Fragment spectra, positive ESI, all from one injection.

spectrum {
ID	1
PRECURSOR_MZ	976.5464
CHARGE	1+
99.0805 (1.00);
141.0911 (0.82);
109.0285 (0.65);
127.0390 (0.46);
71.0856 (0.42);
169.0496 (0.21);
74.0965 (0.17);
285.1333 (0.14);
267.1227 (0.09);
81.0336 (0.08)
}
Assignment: Peaks explained: 141.0911 C8H13O2+, 109.0285 C6H5O2+, 99.0805 C6H11O+. Ion C48H82NO19+, likely [M+NH4]+ of C48H78O19; structure open. tR 547 s.

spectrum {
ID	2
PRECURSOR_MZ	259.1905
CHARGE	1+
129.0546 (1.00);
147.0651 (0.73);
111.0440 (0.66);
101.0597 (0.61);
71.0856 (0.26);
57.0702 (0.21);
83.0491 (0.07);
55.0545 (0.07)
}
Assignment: Fragments: 147.0651 C6H11O4+, 129.0546 C6H9O3+, 111.0440 C6H7O2+, 101.0597 C5H9O2+. Likely Mono(2-ethylhexyl) adipate, CCCCC(CC)COC(=O)CCCCC(=O)O or a close isomer (C14H26O4, [M+H]+). Likely class: Fatty Acyls. tR 554 s.
Possible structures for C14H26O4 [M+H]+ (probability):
- 40% Mono(2-ethylhexyl) adipate, CCCCC(CC)COC(=O)CCCCC(=O)O
- 4% Diisobutyl adipate, CC(C)COC(=O)CCCCC(=O)OCC(C)C
- 56% something else

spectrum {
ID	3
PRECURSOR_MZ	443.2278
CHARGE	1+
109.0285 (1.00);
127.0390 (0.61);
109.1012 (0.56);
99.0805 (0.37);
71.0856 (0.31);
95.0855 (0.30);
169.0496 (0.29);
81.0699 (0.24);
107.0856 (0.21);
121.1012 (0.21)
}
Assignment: Assigned ions: 127.0390 C6H7O3+, 109.1012 C8H13+, 109.0285 C6H5O2+, 99.0805 C6H11O+. Ion formula probably C22H35O9+. tR 555 s.

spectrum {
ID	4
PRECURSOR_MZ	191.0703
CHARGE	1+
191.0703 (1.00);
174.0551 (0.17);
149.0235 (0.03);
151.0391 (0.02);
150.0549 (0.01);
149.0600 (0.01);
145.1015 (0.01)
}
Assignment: Composition C11H11O3+; not identified further. Possibly formed in the source. tR 546 s.

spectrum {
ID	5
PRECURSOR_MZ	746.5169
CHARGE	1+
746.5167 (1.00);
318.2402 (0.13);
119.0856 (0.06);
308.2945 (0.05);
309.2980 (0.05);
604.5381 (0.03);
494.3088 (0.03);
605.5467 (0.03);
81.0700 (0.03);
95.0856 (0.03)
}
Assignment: Main product ions: 318.2402 C18H33NNaO2+, 119.0856 C9H11+. Tentatively the lipid HexCer 35:4;O3 (C41H73NO9, [M+Na]+). tR 551 s.

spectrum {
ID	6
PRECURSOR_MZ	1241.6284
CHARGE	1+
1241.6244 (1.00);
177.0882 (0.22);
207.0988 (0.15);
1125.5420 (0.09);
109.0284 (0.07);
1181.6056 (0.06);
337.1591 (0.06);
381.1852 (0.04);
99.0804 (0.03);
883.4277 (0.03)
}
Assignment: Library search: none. No formula scored well. Mass differences fit C2H4O2 to 1181.6056. Low-mass fragments fit 109.0284 C6H5O2+, 99.0804 C6H11O+. tR 554 s.

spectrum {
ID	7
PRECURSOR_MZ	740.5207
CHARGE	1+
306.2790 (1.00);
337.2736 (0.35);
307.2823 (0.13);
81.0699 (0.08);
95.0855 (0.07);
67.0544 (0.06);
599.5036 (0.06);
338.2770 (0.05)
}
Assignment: Assigned ions: 599.5036 C39H67O4+, 337.2736 C21H37O3+, 306.2790 C20H36NO+, 95.0855 C7H11+, 81.0699 C6H9+, 67.0544 C5H7+. Ion C41H75NO8P+, likely [M+H]+ of C41H74NO8P; structure open. tR 543 s.
Possible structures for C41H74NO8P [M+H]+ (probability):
- 30% LNAPE 18:2/N-18:2, CCCCCC=CCC=CCCCCCCCC(=O)NCCOP(=O)(O)OCC(O)COC(=O)CCCCCCCC=CCC=CCCCCC
- 70% something else

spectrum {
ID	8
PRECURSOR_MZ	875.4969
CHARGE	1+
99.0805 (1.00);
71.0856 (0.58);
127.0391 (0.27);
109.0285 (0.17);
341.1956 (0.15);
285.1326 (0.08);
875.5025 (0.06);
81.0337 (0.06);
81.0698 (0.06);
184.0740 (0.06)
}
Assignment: Ion formula probably C44H75O17+. Another ion of the same compound would help confirm this. tR 547 s.

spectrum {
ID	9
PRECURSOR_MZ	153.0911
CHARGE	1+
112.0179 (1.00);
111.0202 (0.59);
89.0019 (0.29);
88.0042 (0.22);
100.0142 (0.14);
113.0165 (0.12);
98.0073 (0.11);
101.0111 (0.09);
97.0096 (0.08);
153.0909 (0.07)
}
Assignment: Composition C9H13O2+; not identified further. A better scan would help confirm this. Some main peaks are unassigned, so the spectrum may be mixed. tR 548 s.

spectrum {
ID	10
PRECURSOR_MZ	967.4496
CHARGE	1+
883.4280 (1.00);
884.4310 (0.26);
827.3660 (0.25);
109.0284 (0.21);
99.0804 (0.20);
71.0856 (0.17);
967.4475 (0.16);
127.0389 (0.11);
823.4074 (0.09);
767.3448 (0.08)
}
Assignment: Fragment formulas: 883.4280 C42H68NaO18+, 827.3660 C38H60NaO18+. Ion formula probably C46H72NaO20+. tR 550 s.

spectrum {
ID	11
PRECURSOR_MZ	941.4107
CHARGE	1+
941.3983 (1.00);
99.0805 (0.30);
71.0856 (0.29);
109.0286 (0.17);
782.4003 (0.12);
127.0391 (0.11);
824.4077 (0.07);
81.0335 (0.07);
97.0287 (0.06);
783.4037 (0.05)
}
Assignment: Ion C44H70KO19+, likely [M+K]+ of C44H70O19; structure open. Another ion of the same compound would help confirm this. tR 547 s.

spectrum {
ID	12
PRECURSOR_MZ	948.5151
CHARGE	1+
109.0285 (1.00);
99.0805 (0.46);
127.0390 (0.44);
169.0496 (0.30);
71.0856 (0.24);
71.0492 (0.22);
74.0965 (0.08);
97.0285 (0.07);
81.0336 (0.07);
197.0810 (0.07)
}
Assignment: Main product ions: 127.0390 C6H7O3+, 109.0285 C6H5O2+, 99.0805 C6H11O+. Ion formula probably C46H78NO19+. tR 551 s.

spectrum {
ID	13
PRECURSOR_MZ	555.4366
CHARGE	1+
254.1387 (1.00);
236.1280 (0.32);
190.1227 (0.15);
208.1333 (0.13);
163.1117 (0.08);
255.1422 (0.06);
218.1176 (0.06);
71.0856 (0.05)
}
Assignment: Peaks explained: 254.1387 C13H20NO4+, 236.1280 C13H18NO3+, 190.1227 C12H16NO+. Ion formula probably C31H59N2O6+. tR 551 s.

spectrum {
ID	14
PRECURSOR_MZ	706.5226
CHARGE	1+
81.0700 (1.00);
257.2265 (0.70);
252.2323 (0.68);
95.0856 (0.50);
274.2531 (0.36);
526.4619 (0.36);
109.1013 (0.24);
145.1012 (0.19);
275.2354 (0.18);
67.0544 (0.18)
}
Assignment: Ion C39H73NNaO8+, likely [M+Na]+ of C39H73NO8; structure open. A better scan would help confirm this. tR 553 s.

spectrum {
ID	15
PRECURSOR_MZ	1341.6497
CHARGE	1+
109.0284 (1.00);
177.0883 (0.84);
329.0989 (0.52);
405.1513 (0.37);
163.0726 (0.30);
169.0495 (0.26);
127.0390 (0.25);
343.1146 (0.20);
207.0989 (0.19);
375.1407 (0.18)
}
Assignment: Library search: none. No formula scored well. Low-mass fragments fit 169.0495 C8H9O4+, 127.0390 C6H7O3+, 109.0284 C6H5O2+. tR 548 s.

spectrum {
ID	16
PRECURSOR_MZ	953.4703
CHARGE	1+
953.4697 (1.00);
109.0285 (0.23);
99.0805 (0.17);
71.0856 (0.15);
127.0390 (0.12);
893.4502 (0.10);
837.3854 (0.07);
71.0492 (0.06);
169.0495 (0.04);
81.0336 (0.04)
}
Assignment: Ion formula probably C46H74NaO19+. tR 555 s.

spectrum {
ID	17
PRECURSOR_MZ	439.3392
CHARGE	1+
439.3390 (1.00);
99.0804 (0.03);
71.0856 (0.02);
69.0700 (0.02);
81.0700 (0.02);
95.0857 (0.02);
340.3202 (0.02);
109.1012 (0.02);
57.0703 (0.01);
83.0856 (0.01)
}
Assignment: Ion C24H48NaO5+, likely [M+Na]+ of C24H48O5; structure open. Another ion of the same compound would help confirm this. tR 544 s.

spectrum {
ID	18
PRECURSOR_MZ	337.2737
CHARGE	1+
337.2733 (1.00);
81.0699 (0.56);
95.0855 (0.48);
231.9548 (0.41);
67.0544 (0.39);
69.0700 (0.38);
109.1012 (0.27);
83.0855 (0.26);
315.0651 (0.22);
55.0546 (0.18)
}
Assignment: Peaks explained: 95.0855 C7H11+, 81.0699 C6H9+, 67.0544 C5H7+. Probably MG 18:2, C21H38O4, as [M+H-H2O]+. tR 549 s.

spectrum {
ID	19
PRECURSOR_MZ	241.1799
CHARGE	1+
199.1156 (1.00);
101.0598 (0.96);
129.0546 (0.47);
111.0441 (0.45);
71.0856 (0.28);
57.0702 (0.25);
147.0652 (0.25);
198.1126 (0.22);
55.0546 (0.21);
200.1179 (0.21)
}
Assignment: Peaks explained: 129.0546 C6H9O3+, 111.0441 C6H7O2+, 101.0598 C5H9O2+, 71.0856 C5H11+, 57.0702 C4H9+, 55.0546 C4H7+. Composition C14H25O3+; not identified further. tR 556 s.

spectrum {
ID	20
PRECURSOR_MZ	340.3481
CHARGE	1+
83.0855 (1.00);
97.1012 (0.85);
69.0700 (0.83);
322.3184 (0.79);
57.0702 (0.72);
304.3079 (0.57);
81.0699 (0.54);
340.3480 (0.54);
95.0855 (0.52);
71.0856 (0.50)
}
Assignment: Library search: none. No formula scored well. Low-mass fragments fit 97.1012 C7H13+, 83.0855 C6H11+, 81.0699 C6H9+, 69.0700 C5H9+, 57.0702 C4H9+. tR 556 s.

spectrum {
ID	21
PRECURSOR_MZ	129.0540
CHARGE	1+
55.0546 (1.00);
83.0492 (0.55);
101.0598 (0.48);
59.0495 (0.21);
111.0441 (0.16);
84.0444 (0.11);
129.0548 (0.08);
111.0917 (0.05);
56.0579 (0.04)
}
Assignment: Fragment formulas: 101.0598 C5H9O2+, 83.0492 C5H7O+, 59.0495 C3H7O+, 55.0546 C4H7+. Ion C6H9O3+, likely [M+H]+ of C6H8O3; structure open. tR 555 s.
Possible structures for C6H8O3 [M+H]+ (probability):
- 14% Oxepane-2,7-dione, O=C1CCCCC(=O)O1
- 86% something else

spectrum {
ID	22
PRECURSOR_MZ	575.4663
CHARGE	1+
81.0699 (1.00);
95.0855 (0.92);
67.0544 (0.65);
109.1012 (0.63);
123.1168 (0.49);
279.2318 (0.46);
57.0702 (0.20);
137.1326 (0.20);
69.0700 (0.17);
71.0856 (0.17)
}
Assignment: Ion formula probably C36H63O5+. tR 555 s.

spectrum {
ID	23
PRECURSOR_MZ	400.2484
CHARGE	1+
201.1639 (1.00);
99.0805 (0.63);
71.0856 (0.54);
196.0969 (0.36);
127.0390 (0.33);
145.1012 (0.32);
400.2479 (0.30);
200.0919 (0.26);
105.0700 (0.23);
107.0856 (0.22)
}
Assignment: Peaks explained: 201.1639 C15H21+, 196.0969 C10H14NO3+, 99.0805 C6H11O+, 71.0856 C5H11+. Ion C24H34NO4+, likely [M+H]+ of C24H33NO4; structure open. tR 550 s.
Possible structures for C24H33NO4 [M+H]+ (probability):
- 29% CC=CC=CC1C=CC2CC(C)CCC2C1(C)C(=O)C1C(=O)NC(C(C)O)C1=O
- 20% CC=CC=CC1C=CC2CC(C)CCC2C1(C)C(O)=C1C(=O)C(CO)N(C)C1=O
- 51% something else

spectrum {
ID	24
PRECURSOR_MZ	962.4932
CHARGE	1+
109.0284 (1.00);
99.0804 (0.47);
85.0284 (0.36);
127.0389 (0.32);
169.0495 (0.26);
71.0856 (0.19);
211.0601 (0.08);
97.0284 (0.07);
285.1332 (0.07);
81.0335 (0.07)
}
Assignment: Assigned ions: 109.0284 C6H5O2+, 99.0804 C6H11O+. Ion formula probably C46H76NO20+. tR 550 s.

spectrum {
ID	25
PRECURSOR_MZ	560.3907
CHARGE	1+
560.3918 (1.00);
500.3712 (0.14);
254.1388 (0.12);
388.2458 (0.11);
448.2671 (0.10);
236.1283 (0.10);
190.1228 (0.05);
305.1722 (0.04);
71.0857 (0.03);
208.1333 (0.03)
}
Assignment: Ion formula probably C31H55NNaO6+. A better scan would help confirm this. tR 552 s.

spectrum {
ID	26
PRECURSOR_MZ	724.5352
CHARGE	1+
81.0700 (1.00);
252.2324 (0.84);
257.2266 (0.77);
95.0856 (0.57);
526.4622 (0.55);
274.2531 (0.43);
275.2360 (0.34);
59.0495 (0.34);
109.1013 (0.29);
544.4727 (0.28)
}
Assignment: Assigned ions: 257.2266 C19H29+, 252.2324 C16H30NO+, 95.0856 C7H11+, 81.0700 C6H9+. Probably HexCer 35:4;O3, C41H73NO9, as [M+H]+. tR 552 s.

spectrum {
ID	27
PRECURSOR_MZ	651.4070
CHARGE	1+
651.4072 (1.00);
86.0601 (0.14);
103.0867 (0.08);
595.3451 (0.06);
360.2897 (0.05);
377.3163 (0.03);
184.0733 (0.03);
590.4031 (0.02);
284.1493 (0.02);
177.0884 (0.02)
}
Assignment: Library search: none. Ranked ion formulas (unconfirmed): C32H55N6O8+ (89% of fragment height). Mass differences fit C4H8 to 595.3451. Low-mass fragments fit 103.0867 C4H11N2O+, 86.0601 C4H8NO+. tR 549 s.

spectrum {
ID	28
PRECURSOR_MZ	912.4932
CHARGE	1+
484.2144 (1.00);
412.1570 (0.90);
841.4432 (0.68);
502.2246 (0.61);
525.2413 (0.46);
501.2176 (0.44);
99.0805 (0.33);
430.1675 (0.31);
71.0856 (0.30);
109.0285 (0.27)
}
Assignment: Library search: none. No formula scored well. Low-mass fragments fit 109.0285 C6H5O2+, 99.0805 C6H11O+, 71.0856 C5H11+. tR 545 s.

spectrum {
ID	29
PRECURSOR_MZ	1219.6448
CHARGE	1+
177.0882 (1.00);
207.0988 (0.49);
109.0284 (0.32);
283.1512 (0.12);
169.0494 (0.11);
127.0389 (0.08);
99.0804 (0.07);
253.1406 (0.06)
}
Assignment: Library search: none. No formula scored well. Low-mass fragments fit 127.0389 C6H7O3+, 109.0284 C6H5O2+, 99.0804 C6H11O+. tR 554 s.

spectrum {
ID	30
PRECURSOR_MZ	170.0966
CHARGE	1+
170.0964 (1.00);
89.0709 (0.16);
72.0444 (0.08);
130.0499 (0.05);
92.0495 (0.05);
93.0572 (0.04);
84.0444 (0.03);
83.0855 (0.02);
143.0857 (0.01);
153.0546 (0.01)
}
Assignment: Fragment formulas: 143.0857 C11H11+, 92.0495 C6H6N+. Composition C12H12N+; not identified further. tR 543 s.

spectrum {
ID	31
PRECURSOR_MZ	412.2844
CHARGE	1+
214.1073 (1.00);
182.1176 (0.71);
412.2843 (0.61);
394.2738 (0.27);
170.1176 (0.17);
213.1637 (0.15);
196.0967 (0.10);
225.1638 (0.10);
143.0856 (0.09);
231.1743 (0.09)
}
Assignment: Fragments: 394.2738 C26H36NO2+, 225.1638 C17H21+, 213.1637 C16H21+, 196.0967 C10H14NO3+, 182.1176 C10H16NO2+, 170.1176 C9H16NO2+. Composition C26H38NO3+; not identified further. Likely class: Prenol lipids. tR 556 s.

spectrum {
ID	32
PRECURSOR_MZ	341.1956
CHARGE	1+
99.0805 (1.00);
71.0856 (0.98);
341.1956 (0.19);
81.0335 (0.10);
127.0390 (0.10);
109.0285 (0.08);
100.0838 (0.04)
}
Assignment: Ion formula probably C18H29O6+. Possibly formed in the source. tR 544 s.

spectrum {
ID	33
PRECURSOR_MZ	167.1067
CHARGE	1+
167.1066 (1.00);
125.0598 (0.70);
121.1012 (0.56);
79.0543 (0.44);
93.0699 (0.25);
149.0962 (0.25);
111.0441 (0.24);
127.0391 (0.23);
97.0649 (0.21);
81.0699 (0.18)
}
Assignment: Main product ions: 125.0598 C7H9O2+, 121.1012 C9H13+, 93.0699 C7H9+, 79.0543 C6H7+. Ion C10H15O2+, likely [M+H]+ of C10H14O2; structure open. tR 547 s.

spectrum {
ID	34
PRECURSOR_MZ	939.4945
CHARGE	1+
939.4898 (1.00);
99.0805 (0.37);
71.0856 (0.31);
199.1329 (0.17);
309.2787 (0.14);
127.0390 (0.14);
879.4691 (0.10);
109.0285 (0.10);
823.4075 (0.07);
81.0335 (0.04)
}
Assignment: Ion C46H76NaO18+, likely [M+Na]+ of C46H76O18; structure open. A better scan would help confirm this. tR 554 s.

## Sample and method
Organism or sample type: Alternaria
Acquired on: Q Exactive
Extract: ethyl acetate
Method: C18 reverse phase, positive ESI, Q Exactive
Material: fungal culture extract
Time: 3 weeks
Study: Chemical and Genetic Fungal Diversity
Repository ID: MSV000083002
